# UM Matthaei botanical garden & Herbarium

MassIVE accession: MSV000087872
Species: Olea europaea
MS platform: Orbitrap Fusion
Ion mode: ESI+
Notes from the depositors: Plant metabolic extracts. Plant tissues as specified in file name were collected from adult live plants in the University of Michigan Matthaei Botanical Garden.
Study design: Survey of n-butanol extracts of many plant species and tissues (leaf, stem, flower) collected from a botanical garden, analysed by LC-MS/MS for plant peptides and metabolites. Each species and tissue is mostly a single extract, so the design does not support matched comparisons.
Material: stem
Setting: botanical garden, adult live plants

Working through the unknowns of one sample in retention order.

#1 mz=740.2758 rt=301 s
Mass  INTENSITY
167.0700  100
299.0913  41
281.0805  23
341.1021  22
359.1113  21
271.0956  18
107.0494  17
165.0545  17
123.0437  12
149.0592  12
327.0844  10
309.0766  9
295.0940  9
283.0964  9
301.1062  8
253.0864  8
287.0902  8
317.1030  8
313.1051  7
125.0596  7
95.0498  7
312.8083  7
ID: Best ion formula, uncertain: C34H46NO17+.
Peak assignments: m/z 359.1113 C19H19O7+; m/z 341.1021 C19H17O6+; m/z 301.1062 C17H17O5+; m/z 299.0913 C17H15O5+; m/z 287.0902 C16H15O5+; m/z 283.0964 C17H15O4+; m/z 281.0805 C17H13O4+; m/z 271.0956 C16H15O4+; m/z 253.0864 C16H13O3+; m/z 167.0700 C9H11O3+; m/z 165.0545 C9H9O3+; m/z 149.0592 C9H9O2+; m/z 125.0596 C7H9O2+; m/z 123.0437 C7H7O2+; m/z 107.0494 C7H7O+; m/z 95.0498 C6H7O+

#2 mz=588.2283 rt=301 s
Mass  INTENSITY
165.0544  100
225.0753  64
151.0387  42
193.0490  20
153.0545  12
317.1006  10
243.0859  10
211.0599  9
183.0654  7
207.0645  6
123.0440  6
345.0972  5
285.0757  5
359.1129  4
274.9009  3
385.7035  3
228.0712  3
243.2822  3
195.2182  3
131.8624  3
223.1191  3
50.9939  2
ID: Tentatively 2''-Methoxy-(S)-oleuropein, CC=C1C(OC2OC(CO)C(O)C(O)C2O)OC=C(C(=O)OC)C1CC(=O)OCC(OC)c1ccc(O)c(O)c1 or a related isomer (C26H34O14, [M+NH4]+). Class: Prenol lipids.
Peak assignments: m/z 317.1006 C17H17O6+; m/z 285.0757 C16H13O5+; m/z 243.0859 C11H15O6+; m/z 225.0753 C11H13O5+; m/z 211.0599 C10H11O5+; m/z 207.0645 C11H11O4+; m/z 193.0490 C10H9O4+; m/z 183.0654 C9H11O4+; m/z 165.0544 C9H9O3+; m/z 153.0545 C8H9O3+; m/z 151.0387 C8H7O3+; m/z 123.0440 C7H7O2+
Structure candidates for C26H34O14 [M+NH4]+, most likely first: 2''-Methoxy-(S)-oleuropein, CC=C1C(OC2OC(CO)C(O)C(O)C2O)OC=C(C(=O)OC)C1CC(=O)OCC(OC)c1ccc(O)c(O)c1 (41%); none of these (59%)

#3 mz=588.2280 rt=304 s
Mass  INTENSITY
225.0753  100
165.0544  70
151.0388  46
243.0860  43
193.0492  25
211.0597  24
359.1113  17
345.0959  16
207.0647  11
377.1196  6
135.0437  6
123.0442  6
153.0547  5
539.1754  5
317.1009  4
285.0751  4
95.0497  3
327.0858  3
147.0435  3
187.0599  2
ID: Tentatively 2''-Methoxy-(S)-oleuropein, CC=C1C(OC2OC(CO)C(O)C(O)C2O)OC=C(C(=O)OC)C1CC(=O)OCC(OC)c1ccc(O)c(O)c1 or a related isomer (C26H34O14, [M+NH4]+). Class: Prenol lipids.
Peak assignments: m/z 539.1754 C25H31O13+ (CH7NO lost); m/z 243.0860 C11H15O6+; m/z 225.0753 C11H13O5+; m/z 211.0597 C10H11O5+; m/z 207.0647 C11H11O4+; m/z 193.0492 C10H9O4+; m/z 165.0544 C9H9O3+; m/z 153.0547 C8H9O3+; m/z 151.0388 C8H7O3+; m/z 135.0437 C8H7O2+; m/z 123.0442 C7H7O2+
Structure candidates for C26H34O14 [M+NH4]+, most likely first: 2''-Methoxy-(S)-oleuropein, CC=C1C(OC2OC(CO)C(O)C(O)C2O)OC=C(C(=O)OC)C1CC(=O)OCC(OC)c1ccc(O)c(O)c1 (41%); none of these (59%)

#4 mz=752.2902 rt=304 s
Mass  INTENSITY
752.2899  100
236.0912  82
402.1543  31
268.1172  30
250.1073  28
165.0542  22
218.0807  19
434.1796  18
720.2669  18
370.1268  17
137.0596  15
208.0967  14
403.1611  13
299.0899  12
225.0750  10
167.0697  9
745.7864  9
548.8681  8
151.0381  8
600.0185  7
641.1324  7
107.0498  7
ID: By mass alone: 137.0596 C8H9O2+. Ranked ion formulas (unconfirmed): C39H46NO14+, score 0.39.

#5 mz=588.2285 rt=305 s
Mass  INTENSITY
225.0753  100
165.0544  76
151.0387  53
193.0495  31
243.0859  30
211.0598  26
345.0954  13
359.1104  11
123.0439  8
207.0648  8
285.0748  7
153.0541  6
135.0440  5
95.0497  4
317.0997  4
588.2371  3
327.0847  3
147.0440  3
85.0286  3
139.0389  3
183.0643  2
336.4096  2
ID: Tentatively 2''-Methoxy-(S)-oleuropein, CC=C1C(OC2OC(CO)C(O)C(O)C2O)OC=C(C(=O)OC)C1CC(=O)OCC(OC)c1ccc(O)c(O)c1 or a related isomer (C26H34O14, [M+NH4]+). Class: Prenol lipids.
Peak assignments: m/z 285.0748 C16H13O5+; m/z 243.0859 C11H15O6+; m/z 225.0753 C11H13O5+; m/z 211.0598 C10H11O5+; m/z 207.0648 C11H11O4+; m/z 193.0495 C10H9O4+; m/z 165.0544 C9H9O3+; m/z 153.0541 C8H9O3+; m/z 151.0387 C8H7O3+; m/z 135.0440 C8H7O2+; m/z 123.0439 C7H7O2+
Structure candidates for C26H34O14 [M+NH4]+, most likely first: 2''-Methoxy-(S)-oleuropein, CC=C1C(OC2OC(CO)C(O)C(O)C2O)OC=C(C(=O)OC)C1CC(=O)OCC(OC)c1ccc(O)c(O)c1 (41%); none of these (59%)

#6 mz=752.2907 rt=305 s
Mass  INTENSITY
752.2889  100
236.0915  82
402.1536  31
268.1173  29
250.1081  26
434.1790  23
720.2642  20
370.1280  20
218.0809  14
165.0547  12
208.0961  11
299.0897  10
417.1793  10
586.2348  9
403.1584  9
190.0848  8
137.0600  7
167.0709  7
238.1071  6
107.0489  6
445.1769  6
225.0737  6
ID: Precursor loses CH4O to 720.2642. By mass alone: 137.0600 C8H9O2+, 107.0489 C7H7O+.

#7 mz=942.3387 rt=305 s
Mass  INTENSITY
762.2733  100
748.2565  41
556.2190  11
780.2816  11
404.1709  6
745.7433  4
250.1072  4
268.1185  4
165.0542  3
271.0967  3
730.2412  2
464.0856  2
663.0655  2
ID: Likely formula C23H26O10 ([2M+NH4]+, ion C46H56NO20+). Another ion of the same compound would help confirm this.
Peak assignments: m/z 780.2816 C37H48O18+•; m/z 762.2733 C40H44NO14+ (C6H12O6 lost); m/z 556.2190 C29H34NO10+; m/z 404.1709 C21H26NO7+; m/z 268.1185 C13H18NO5+; m/z 250.1072 C13H16NO4+

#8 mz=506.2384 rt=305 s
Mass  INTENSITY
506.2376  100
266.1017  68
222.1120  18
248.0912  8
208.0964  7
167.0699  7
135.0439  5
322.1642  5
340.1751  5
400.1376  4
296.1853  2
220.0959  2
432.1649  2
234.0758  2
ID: Ranked ion formulas (unconfirmed): C26H36NO9+, score 0.89. Assuming C26H36NO9+: fragment formulas: 340.1751 C17H26NO6+, 322.1642 C17H24NO5+, 266.1017 C13H16NO5+, 248.0912 C13H14NO4+, 222.1120 C12H16NO3+, 208.0964 C11H14NO3+, 167.0699 C9H11O3+, 135.0439 C8H7O2+.

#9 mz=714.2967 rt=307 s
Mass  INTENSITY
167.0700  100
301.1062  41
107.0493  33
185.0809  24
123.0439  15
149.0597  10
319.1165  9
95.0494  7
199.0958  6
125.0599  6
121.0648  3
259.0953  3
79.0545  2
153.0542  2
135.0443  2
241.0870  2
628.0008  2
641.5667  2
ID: Likely formula C33H44O16 ([M+NH4]+, ion C33H48NO16+). This scan alone may not settle the call.
Peak assignments: m/z 319.1165 C17H19O6+; m/z 301.1062 C17H17O5+; m/z 199.0958 C10H15O4+; m/z 185.0809 C9H13O4+; m/z 167.0700 C9H11O3+; m/z 149.0597 C9H9O2+; m/z 125.0599 C7H9O2+; m/z 123.0439 C7H7O2+; m/z 107.0493 C7H7O+; m/z 95.0494 C6H7O+

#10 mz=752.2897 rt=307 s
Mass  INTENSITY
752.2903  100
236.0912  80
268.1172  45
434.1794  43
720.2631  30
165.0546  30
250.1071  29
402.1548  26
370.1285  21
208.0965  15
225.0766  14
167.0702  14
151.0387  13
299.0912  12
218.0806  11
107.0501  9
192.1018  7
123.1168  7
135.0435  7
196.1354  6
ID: Precursor loses CH4O to 720.2631. By mass alone: 167.0702 C9H11O3+, 123.1168 C9H15+.

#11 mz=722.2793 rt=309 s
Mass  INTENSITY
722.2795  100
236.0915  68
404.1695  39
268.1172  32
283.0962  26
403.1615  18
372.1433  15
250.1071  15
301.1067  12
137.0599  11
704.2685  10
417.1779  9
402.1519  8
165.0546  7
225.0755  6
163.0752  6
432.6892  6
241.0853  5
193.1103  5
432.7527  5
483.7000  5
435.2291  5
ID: Precursor loses H2O to 704.2685. Ranked ion formulas (unconfirmed): C38H44NO13+, score 0.67. The first would be C38H43NO13 as [M+H]+. Assuming C38H44NO13+: fragments: 704.2685 C38H42NO12+, 404.1695 C21H26NO7+, 372.1433 C20H22NO6+, 301.1067 C17H17O5+, 283.0962 C17H15O4+, 268.1172 C13H18NO5+, 250.1071 C13H16NO4+, 241.0853 C15H13O3+, 236.0915 C12H14NO4+, 225.0755 C11H13O5+, 165.0546 C9H9O3+, 163.0752 C10H11O2+, 137.0599 C8H9O2+.

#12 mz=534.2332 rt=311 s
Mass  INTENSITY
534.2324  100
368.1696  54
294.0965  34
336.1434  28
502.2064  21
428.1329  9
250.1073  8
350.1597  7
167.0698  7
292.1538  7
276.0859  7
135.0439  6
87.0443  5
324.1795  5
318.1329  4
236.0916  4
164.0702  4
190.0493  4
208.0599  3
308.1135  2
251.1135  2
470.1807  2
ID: Precursor loses CH4O to 502.2064. Ranked ion formulas (unconfirmed): C27H36NO10+, score 0.86. Assuming C27H36NO10+: assigned ions: 502.2064 C26H32NO9+, 368.1696 C18H26NO7+, 350.1597 C18H24NO6+, 336.1434 C17H22NO6+, 324.1795 C17H26NO5+, 318.1329 C17H20NO5+, 308.1135 C15H18NO6+, 294.0965 C14H16NO6+, 292.1538 C16H22NO4+, 276.0859 C14H14NO5+, 250.1073 C13H16NO4+, 236.0916 C12H14NO4+, 208.0599 C10H10NO4+, 190.0493 C10H8NO3+, 167.0698 C9H11O3+, 164.0702 C9H10NO2+, 135.0439 C8H7O2+, 87.0443 C4H7O2+.

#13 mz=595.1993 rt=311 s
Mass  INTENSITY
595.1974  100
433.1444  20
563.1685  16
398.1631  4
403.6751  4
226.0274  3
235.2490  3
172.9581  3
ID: Best ion formula, uncertain: C26H36NaO14+. This scan alone may not settle the call.

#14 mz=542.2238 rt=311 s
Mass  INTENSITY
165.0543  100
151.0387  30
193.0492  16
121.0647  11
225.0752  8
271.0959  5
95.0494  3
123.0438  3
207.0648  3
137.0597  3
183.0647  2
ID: Tentatively Ligstroside, CC=C1C(OC2OC(CO)C(O)C(O)C2O)OC=C(C(=O)OC)C1CC(=O)OCCc1ccc(O)cc1 or a related isomer (C25H32O12, [M+NH4]+). Class: Prenol lipids.
Peak assignments: m/z 271.0959 C16H15O4+; m/z 225.0752 C11H13O5+; m/z 193.0492 C10H9O4+; m/z 165.0543 C9H9O3+; m/z 151.0387 C8H7O3+; m/z 121.0647 C8H9O+
Structure candidates for C25H32O12 [M+NH4]+, most likely first: Ligstroside, CC=C1C(OC2OC(CO)C(O)C(O)C2O)OC=C(C(=O)OC)C1CC(=O)OCCc1ccc(O)cc1 (24%); CC=C1C(OC2OC(CO)C(O)C(O)C2O)OC=C(C(=O)OC)C1CC(=O)Oc1ccc(CCO)cc1 (9%); none of these (67%)

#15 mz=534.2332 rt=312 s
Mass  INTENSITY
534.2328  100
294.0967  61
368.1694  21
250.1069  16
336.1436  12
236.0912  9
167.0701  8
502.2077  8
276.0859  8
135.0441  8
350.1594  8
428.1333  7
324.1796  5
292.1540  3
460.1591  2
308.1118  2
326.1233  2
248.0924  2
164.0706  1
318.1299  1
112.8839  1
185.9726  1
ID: Precursor loses CH4O to 502.2077. Ranked ion formulas (unconfirmed): C27H36NO10+, score 0.83. Assuming C27H36NO10+: fragment formulas: 502.2077 C26H32NO9+, 368.1694 C18H26NO7+, 350.1594 C18H24NO6+, 336.1436 C17H22NO6+, 324.1796 C17H26NO5+, 294.0967 C14H16NO6+, 292.1540 C16H22NO4+, 276.0859 C14H14NO5+, 250.1069 C13H16NO4+, 236.0912 C12H14NO4+, 167.0701 C9H11O3+, 135.0441 C8H7O2+.

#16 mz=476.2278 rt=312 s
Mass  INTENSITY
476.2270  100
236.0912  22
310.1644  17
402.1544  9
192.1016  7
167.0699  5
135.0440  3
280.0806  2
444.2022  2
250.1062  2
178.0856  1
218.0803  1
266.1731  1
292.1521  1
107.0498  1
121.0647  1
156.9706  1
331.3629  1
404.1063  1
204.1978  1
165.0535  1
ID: Ranked ion formulas (unconfirmed): C25H34NO8+, score 0.76. Assuming C25H34NO8+: assigned ions: 444.2022 C24H30NO7+, 402.1544 C21H24NO7+, 310.1644 C16H24NO5+, 280.0806 C13H14NO6+, 250.1062 C13H16NO4+, 236.0912 C12H14NO4+, 218.0803 C12H12NO3+, 192.1016 C11H14NO2+, 178.0856 C10H12NO2+, 167.0699 C9H11O3+, 135.0440 C8H7O2+, 107.0498 C7H7O+.

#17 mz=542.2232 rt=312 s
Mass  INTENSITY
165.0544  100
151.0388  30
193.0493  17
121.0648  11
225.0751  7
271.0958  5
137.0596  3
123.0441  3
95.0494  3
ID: Tentatively Ligstroside, CC=C1C(OC2OC(CO)C(O)C(O)C2O)OC=C(C(=O)OC)C1CC(=O)OCCc1ccc(O)cc1 or a related isomer (C25H32O12, [M+NH4]+). Class: Prenol lipids.
Peak assignments: m/z 271.0958 C16H15O4+; m/z 225.0751 C11H13O5+; m/z 193.0493 C10H9O4+; m/z 165.0544 C9H9O3+; m/z 151.0388 C8H7O3+; m/z 121.0648 C8H9O+
Structure candidates for C25H32O12 [M+NH4]+, most likely first: Ligstroside, CC=C1C(OC2OC(CO)C(O)C(O)C2O)OC=C(C(=O)OC)C1CC(=O)OCCc1ccc(O)cc1 (24%); CC=C1C(OC2OC(CO)C(O)C(O)C2O)OC=C(C(=O)OC)C1CC(=O)Oc1ccc(CCO)cc1 (9%); none of these (67%)

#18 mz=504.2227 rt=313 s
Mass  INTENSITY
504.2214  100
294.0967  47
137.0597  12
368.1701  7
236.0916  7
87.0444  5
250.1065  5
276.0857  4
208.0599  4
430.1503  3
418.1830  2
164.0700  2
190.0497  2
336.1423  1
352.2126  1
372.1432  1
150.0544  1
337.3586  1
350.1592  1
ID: Ranked ion formulas (unconfirmed): C26H34NO9+, score 0.85. Assuming C26H34NO9+: main product ions: 430.1503 C22H24NO8+, 368.1701 C18H26NO7+, 294.0967 C14H16NO6+, 276.0857 C14H14NO5+, 250.1065 C13H16NO4+, 236.0916 C12H14NO4+, 208.0599 C10H10NO4+, 137.0597 C8H9O2+, 87.0444 C4H7O2+.

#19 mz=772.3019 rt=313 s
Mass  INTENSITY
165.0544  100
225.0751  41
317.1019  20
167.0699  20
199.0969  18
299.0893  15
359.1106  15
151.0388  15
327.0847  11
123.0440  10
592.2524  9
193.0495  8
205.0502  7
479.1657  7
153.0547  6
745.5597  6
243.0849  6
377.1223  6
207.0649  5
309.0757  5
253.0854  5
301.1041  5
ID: Likely formula C35H46O18 ([M+NH4]+, ion C35H50NO18+).
Peak assignments: m/z 592.2524 C33H38NO9+ (C2H12O9 lost); m/z 377.1223 C19H21O8+; m/z 359.1106 C19H19O7+; m/z 327.0847 C18H15O6+; m/z 317.1019 C17H17O6+; m/z 309.0757 C18H13O5+; m/z 253.0854 C16H13O3+; m/z 225.0751 C11H13O5+; m/z 207.0649 C11H11O4+; m/z 199.0969 C10H15O4+; m/z 193.0495 C10H9O4+; m/z 167.0699 C9H11O3+; m/z 165.0544 C9H9O3+; m/z 153.0547 C8H9O3+; m/z 151.0388 C8H7O3+; m/z 123.0440 C7H7O2+
Structure candidates for C35H46O18 [M+NH4]+, most likely first: CC=C1C(OC2OC(CO)C(O)C(O)C2O)OC=C(C(=O)OC)C1CC(=O)OCC1OC(Oc2cc(CC=C(C)C)c(O)cc2C=O)C(O)C(O)C1O (in silico) (12%); none of these (88%)

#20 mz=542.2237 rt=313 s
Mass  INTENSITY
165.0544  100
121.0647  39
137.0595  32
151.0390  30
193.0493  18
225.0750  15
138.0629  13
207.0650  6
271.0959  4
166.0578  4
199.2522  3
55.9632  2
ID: Tentatively Ligstroside, CC=C1C(OC2OC(CO)C(O)C(O)C2O)OC=C(C(=O)OC)C1CC(=O)OCCc1ccc(O)cc1 or a related isomer (C25H32O12, [M+NH4]+). Class: Prenol lipids.
Peak assignments: m/z 225.0750 C11H13O5+; m/z 207.0650 C11H11O4+; m/z 193.0493 C10H9O4+; m/z 165.0544 C9H9O3+; m/z 151.0390 C8H7O3+; m/z 137.0595 C8H9O2+; m/z 121.0647 C8H9O+
Structure candidates for C25H32O12 [M+NH4]+, most likely first: Ligstroside, CC=C1C(OC2OC(CO)C(O)C(O)C2O)OC=C(C(=O)OC)C1CC(=O)OCCc1ccc(O)cc1 (24%); CC=C1C(OC2OC(CO)C(O)C(O)C2O)OC=C(C(=O)OC)C1CC(=O)Oc1ccc(CCO)cc1 (9%); none of these (67%)

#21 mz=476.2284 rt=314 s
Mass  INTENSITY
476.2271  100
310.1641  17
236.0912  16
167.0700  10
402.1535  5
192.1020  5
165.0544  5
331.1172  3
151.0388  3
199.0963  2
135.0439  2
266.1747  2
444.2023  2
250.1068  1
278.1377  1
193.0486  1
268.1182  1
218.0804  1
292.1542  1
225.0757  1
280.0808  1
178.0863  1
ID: Precursor loses CH4O to 444.2023. Ranked ion formulas (unconfirmed): C25H34NO8+, score 0.52. Assuming C25H34NO8+: fragment formulas: 444.2023 C24H30NO7+, 402.1535 C21H24NO7+, 331.1172 C18H19O6+, 310.1641 C16H24NO5+, 292.1542 C16H22NO4+, 280.0808 C13H14NO6+, 278.1377 C15H20NO4+, 268.1182 C13H18NO5+, 266.1747 C15H24NO3+, 250.1068 C13H16NO4+, 236.0912 C12H14NO4+, 225.0757 C11H13O5+, 218.0804 C12H12NO3+, 199.0963 C10H15O4+, 193.0486 C10H9O4+, 192.1020 C11H14NO2+, 167.0700 C9H11O3+, 165.0544 C9H9O3+, 151.0388 C8H7O3+, 135.0439 C8H7O2+.

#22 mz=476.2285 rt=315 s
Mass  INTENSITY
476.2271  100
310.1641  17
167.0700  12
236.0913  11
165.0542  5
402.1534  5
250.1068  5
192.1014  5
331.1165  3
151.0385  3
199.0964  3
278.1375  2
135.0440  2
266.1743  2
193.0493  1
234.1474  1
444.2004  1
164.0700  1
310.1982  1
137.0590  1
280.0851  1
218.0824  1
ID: Ranked ion formulas (unconfirmed): C25H34NO8+, score 0.53. Assuming C25H34NO8+: peaks explained: 444.2004 C24H30NO7+, 402.1534 C21H24NO7+, 331.1165 C18H19O6+, 310.1641 C16H24NO5+, 278.1375 C15H20NO4+, 266.1743 C15H24NO3+, 250.1068 C13H16NO4+, 236.0913 C12H14NO4+, 199.0964 C10H15O4+, 193.0493 C10H9O4+, 192.1014 C11H14NO2+, 167.0700 C9H11O3+, 165.0542 C9H9O3+, 164.0700 C9H10NO2+, 151.0385 C8H7O3+, 137.0590 C8H9O2+, 135.0440 C8H7O2+.
